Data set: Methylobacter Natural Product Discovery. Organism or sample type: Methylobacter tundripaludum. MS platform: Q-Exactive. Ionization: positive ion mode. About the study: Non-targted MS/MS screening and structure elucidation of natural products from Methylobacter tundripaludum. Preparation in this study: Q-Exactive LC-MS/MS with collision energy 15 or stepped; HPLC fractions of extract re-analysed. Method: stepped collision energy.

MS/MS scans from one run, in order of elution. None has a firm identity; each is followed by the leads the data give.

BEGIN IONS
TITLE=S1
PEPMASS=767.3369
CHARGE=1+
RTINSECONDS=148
99.055 100 C4H7N2O+
767.337 72 precursor
187.087 38 C11H11N2O+
139.050 32 C6H7N2O2+
130.065 32 C9H8N+
178.087 24 C10H12NO2+
197.081 24 C10H13O4+
159.092 21 C10H11N2+
210.088 16 C9H12N3O3+
258.124 16 C14H16N3O2+
161.060 15 C10H9O2+
170.060 15 C11H8NO+
749.326 15 C36H45N8O10+ loss of H2O
492.209 14 C22H30N5O8+
352.151 11
133.065 11 C9H9O+
230.129 11 C13H16N3O+
317.113 10
179.070 10 C10H11O3+
165.030 10 C7H5N2O3+
196.097 9 C10H14NO3+
132.081 9 C9H10N+
END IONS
Ion formula probably C36H47N8O11+. Estimated probability 0.57.

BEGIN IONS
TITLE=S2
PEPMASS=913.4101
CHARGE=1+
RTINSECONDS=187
99.055 100 C4H7N2O+
175.076 43 C11H11O2+
121.065 42 C8H9O+
258.124 31 C14H16N3O2+
187.087 30 C11H11N2O+
130.065 30 C9H8N+
147.081 28 C10H11O+
159.092 28 C10H11N2+
135.044 24 C8H7O2+
210.087 21 C9H12N3O3+
139.050 21 C6H7N2O2+
142.050 20 C6H8NO3+
84.045 18 C4H6NO+
170.060 16 C11H8NO+
124.040 16 C6H6NO2+
324.160 15 C20H22NO3+
158.093 15 C6H12N3O2+
102.055 14 C4H8NO2+
230.129 13 C13H16N3O+
307.132 13
159.077 12 C6H11N2O3+
325.143 12
END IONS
Ion formula probably C46H57N8O12+. Estimated probability 0.59.

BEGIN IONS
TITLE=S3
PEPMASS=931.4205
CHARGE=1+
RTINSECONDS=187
99.055 100 C4H7N2O+
121.065 63 C8H9O+
210.088 54 C9H12N3O3+
147.081 49 C10H11O+
130.065 44 C9H8N+
175.076 40 C11H11O2+
84.044 37 C4H6NO+
139.050 36 C6H7N2O2+
187.087 33 C11H11N2O+
258.124 33 C14H16N3O2+
170.060 29 C11H8NO+
135.044 25 C8H7O2+
142.050 23 C6H8NO3+
158.093 19 C6H12N3O2+
171.081 19 C12H11O+
124.040 18 C6H6NO2+
159.092 18 C10H11N2+
114.055 11 C5H8NO2+
230.129 10 C13H16N3O+
159.077 10 C6H11N2O3+
141.066 9 C6H9N2O2+
279.138 9 C19H19O2+
END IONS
Likely formula C46H58N8O13 ([M+H]+, ion C46H59N8O13+). Estimated probability 0.76.

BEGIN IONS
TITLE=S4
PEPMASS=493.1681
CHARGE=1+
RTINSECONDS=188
493.169 100 precursor
475.158 27 C22H28NaO10+ loss of H2O
307.042 22 C12H12NaO8+
447.163 11 C21H28NaO9+ loss of CH2O2
279.047 7 C11H12NaO7+
325.053 3 C12H14NaO9+
81.070 2 C6H9+
279.120 2 C13H20NaO5+
111.005 1
69.070 1
123.117 1
END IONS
Likely formula C22H30O11 ([M+Na]+, ion C22H30NaO11+). Estimated probability 0.85.

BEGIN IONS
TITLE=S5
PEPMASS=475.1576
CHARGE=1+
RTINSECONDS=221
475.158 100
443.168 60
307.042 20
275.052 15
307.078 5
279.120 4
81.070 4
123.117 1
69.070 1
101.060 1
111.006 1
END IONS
The ion is C22H28NaO10+.

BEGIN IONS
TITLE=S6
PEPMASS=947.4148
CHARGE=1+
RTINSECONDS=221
121.065 100 C8H9O+
173.096 58 C12H13O+
147.080 57 C10H11O+
139.050 41 C6H7N2O2+
142.050 41 C6H8NO3+
210.087 37 C9H12N3O3+
241.061 36 C13H9N2O3+
290.113 31 C14H16N3O4+
115.087 30 C5H11N2O+
158.060 25 C10H8NO+
175.087 25 C10H11N2O+
84.045 20 C4H6NO+
219.077 17 C11H11N2O3+
158.092 17 C6H12N3O2+
309.148 17 C20H21O3+
102.055 10 C4H8NO2+
86.024 10 C3H4NO2+
146.060 10 C9H8NO+
99.055 9 C4H7N2O+
145.065 8 C10H9O+
124.039 8 C6H6NO2+
502.254 8
END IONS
Ion formula probably C46H59N8O14+. A better scan would help confirm this. Estimated probability 0.81.

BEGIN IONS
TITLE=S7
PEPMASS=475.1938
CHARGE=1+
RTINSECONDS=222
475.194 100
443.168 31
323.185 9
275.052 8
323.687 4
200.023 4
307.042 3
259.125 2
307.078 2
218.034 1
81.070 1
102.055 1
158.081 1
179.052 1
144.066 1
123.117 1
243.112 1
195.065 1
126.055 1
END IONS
Neutral losses: CH4O to 443.168.

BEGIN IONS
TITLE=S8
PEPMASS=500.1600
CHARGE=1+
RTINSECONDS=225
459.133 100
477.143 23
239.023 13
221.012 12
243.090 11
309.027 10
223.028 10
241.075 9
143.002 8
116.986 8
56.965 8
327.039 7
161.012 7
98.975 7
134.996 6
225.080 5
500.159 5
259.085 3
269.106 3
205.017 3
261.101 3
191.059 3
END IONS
Likely metal adduct ion. Estimated probability 0.53.
